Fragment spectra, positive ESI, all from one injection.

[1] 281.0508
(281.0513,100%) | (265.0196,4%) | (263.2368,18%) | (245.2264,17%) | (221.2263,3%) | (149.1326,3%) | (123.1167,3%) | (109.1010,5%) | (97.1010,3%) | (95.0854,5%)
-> Not annotated. RT 28.2 min.

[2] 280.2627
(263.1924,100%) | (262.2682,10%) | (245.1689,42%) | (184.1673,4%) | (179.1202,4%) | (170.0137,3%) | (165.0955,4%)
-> The ion is C18H34NO+. A better scan would help confirm this. Some main peaks are unassigned, so the spectrum may be mixed. RT 28.3 min.

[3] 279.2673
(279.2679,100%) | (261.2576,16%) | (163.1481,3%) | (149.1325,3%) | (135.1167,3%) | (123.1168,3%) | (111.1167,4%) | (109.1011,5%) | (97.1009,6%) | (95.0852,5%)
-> Tentatively the lipid FA 19:1 (C19H36O2, [M+H-H2O]+). (p = 0.52). RT 28.3 min.
Peak assignments: 279.2679 = C19H35O+ precursor | 261.2576 = C19H33+ (loss of H2O) | 163.1481 = C12H19+ | 149.1325 = C11H17+ | 135.1167 = C10H15+ | 123.1168 = C9H15+ | 111.1167 = C8H15+ | 109.1011 = C8H13+ | 97.1009 = C7H13+ | 95.0852 = C7H11+

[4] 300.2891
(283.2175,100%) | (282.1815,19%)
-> The ion is C18H38NO2+. Some main peaks are unassigned, so the spectrum may be mixed. RT 28.4 min.

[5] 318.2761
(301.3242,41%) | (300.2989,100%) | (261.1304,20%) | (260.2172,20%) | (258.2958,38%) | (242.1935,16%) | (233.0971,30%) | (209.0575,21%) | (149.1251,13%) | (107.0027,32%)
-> Best ion formula, uncertain: C19H37NNaO+. This ion alone may not settle the call. RT 28.4 min.

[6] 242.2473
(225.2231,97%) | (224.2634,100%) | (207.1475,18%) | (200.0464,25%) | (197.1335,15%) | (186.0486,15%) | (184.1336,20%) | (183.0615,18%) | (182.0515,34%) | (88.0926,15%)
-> Best ion formula, uncertain: C15H32NO+. Some main peaks are unassigned, so the spectrum may be mixed. RT 28.5 min.

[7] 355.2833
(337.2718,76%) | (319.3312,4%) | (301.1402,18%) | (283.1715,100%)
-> The ion is C21H39O4+. A better scan would help confirm this. RT 28.5 min.

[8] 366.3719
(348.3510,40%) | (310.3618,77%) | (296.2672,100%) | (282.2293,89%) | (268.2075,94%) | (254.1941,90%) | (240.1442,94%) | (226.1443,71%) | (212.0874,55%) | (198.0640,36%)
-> Best ion formula, uncertain: C24H48NO+. A better scan would help confirm this. Some main peaks are unassigned, so the spectrum may be mixed. RT 28.5 min.

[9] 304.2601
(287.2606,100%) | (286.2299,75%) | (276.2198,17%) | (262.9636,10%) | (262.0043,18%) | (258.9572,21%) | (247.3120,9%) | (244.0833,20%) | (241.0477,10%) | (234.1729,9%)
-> The ion is C18H35NNaO+. This ion alone may not settle the call. RT 28.6 min.

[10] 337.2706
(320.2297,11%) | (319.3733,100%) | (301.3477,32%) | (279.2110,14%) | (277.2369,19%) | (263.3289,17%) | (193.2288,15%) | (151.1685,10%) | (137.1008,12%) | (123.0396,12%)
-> Best ion formula, uncertain: C19H38NaO3+. This ion alone may not settle the call. Some main peaks are unassigned, so the spectrum may be mixed. RT 28.6 min.

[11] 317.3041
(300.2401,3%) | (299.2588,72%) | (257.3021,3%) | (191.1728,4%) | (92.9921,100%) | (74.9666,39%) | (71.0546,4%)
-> Best ion formula, uncertain: C19H41O3+. Some main peaks are unassigned, so the spectrum may be mixed. RT 28.7 min.

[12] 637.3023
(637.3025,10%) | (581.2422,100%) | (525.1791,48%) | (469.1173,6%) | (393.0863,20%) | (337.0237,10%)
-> Neutral losses: C4H8 to 581.2422. Candidate ion formulas, none certain: C27H50NaO15+, score 0.74. If right, neutral C27H50O15, [M+Na]+. Under C27H50NaO15+: peaks explained: 581.2422 C23H42NaO15+, 525.1791 C19H34NaO15+, 469.1173 C15H26NaO15+, 393.0863 C11H21O15+, 337.0237 C7H13O15+. RT 28.7 min.

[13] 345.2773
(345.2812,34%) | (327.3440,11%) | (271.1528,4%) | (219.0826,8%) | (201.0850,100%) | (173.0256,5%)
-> The ion is C23H37O2+. A better scan would help confirm this. Some main peaks are unassigned, so the spectrum may be mixed. RT 28.8 min.

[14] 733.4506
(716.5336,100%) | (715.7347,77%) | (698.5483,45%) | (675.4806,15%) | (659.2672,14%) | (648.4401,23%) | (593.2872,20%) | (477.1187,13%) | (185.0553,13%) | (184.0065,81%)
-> Best ion formula, uncertain: C41H65O11+. A better scan would help confirm this. Some main peaks are unassigned, so the spectrum may be mixed. RT 28.9 min.

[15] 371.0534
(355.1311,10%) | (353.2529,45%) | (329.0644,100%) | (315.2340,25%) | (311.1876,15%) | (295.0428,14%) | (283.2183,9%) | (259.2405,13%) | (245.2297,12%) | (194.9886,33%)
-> Likely metal adduct ion. A better scan would help confirm this. (p = 0.76). RT 28.9 min.

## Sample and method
Sample origin: Homo sapiens
Mass spectrometer: LTQ Orbitrap Velos
Preparation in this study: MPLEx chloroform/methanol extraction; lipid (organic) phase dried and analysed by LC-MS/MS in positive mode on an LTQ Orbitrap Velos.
Treatment: mock infection
Material: Calu-3 2B4 cells
Time: 7 hours
Method: lipidomics, positive mode
Title: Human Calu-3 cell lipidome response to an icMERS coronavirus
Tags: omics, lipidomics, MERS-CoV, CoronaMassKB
